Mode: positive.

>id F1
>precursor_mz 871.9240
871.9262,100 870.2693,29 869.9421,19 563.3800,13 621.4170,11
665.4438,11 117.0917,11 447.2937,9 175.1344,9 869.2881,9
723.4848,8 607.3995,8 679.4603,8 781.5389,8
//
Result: Fragments with one fitting formula: 117.0917 C6H13O2+. Retention 692 s.

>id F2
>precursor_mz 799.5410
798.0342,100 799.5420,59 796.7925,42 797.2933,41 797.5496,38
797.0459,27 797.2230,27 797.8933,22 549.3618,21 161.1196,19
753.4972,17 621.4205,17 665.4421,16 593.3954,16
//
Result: Losses from the precursor: C2H6O to 753.4972. Retention 742 s.

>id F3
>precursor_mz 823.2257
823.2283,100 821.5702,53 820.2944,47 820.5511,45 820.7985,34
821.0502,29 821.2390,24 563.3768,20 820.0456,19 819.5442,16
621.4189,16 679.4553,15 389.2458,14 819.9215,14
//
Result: Unknown. Retention 692 s.

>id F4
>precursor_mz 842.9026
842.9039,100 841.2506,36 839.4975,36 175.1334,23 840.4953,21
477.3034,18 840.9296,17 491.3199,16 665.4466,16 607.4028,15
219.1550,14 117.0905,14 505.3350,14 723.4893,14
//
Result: Unknown. Retention 710 s.

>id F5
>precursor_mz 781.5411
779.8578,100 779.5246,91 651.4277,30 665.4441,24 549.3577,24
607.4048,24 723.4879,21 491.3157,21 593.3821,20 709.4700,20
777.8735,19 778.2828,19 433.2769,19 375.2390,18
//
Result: Not annotated. Retention 714 s.

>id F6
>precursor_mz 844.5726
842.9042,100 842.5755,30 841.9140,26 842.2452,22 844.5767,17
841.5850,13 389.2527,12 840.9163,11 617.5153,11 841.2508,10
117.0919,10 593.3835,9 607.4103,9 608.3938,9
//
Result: Fragments with one fitting formula: 117.0919 C6H13O2+. Retention 709 s.

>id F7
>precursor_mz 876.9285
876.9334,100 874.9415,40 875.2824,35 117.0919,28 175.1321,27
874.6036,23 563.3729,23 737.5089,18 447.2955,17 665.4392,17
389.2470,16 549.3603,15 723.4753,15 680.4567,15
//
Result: Fragments with one fitting formula: 117.0919 C6H13O2+. Retention 732 s.

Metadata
Species: Cyanobacteria
Instrument: maXis
Study design: A library of fractions from cyanobacterial collections was profiled by LC-MS/MS for natural product discovery on plates 32, 33 and 34. Runs are fractions of different collections plus solvent blanks; no experimental groups are compared.
Title: Cyanobacteria Plate 32 33 34
Keywords: cyanobacterial extracts
